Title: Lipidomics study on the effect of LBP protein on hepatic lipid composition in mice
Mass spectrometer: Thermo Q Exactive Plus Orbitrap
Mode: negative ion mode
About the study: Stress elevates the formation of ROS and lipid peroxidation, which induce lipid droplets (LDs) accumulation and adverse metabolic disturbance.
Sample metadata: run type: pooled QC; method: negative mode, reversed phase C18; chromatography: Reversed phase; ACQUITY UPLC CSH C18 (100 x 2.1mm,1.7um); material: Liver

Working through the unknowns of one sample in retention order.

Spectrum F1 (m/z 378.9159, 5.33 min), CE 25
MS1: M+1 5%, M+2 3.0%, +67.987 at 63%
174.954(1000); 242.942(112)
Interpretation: Reads as inorganic or metal-containing ion.

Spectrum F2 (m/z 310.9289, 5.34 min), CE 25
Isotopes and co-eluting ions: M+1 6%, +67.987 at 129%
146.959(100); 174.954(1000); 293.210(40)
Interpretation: Reads as inorganic or metal-containing ion.

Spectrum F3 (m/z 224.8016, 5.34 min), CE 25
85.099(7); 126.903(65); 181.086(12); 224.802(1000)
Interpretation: Reads as inorganic or metal-containing ion. A better scan would help confirm this.

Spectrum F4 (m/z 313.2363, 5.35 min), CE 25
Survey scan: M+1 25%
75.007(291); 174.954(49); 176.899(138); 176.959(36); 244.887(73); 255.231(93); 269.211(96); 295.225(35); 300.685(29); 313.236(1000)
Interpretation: Best ion formula, uncertain: C18H33O4-.

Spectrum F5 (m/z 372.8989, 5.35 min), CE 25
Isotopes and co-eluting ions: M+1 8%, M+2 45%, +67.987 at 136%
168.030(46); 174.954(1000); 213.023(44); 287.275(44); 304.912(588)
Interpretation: Reads as inorganic or metal-containing ion. A better scan would help confirm this.

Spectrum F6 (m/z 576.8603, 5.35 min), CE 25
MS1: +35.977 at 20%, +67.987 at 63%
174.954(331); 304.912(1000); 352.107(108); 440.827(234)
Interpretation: Reads as inorganic or metal-containing ion.

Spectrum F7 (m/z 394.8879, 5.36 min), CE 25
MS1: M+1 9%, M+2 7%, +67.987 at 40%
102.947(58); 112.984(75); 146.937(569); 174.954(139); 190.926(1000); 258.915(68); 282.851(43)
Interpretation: Reads as inorganic or metal-containing ion.

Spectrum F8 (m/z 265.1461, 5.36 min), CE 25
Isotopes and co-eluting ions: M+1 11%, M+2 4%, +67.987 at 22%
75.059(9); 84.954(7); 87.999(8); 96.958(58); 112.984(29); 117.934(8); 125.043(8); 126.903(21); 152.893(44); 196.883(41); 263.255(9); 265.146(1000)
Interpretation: Reads as inorganic or metal-containing ion.

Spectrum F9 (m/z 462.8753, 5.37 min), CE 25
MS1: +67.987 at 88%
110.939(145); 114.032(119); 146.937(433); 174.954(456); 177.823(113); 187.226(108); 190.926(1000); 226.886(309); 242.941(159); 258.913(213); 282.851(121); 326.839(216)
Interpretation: Reads as inorganic or metal-containing ion.

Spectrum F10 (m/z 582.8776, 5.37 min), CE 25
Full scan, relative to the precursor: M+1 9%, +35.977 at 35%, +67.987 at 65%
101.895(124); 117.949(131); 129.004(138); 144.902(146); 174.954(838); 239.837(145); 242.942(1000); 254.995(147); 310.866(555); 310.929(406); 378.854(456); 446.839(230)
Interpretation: Reads as inorganic or metal-containing ion.

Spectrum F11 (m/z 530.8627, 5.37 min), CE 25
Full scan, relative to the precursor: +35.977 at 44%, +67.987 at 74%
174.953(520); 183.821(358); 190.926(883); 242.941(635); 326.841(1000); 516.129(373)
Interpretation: Reads as inorganic or metal-containing ion.

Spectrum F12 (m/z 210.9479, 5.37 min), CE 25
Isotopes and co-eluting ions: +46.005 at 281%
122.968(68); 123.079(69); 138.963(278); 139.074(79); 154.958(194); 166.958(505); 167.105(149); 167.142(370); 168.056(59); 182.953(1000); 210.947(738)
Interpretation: Reads as inorganic or metal-containing ion.

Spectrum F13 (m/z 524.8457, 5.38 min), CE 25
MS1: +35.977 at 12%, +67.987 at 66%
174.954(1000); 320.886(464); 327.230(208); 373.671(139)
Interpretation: Reads as inorganic or metal-containing ion.

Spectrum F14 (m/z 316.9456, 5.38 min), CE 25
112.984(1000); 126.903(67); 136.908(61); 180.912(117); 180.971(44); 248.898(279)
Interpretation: Reads as inorganic or metal-containing ion. The spectrum may be mixed.

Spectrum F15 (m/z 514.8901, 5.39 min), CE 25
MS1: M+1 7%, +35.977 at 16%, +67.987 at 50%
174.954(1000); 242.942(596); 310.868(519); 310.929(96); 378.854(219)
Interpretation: Reads as inorganic or metal-containing ion.
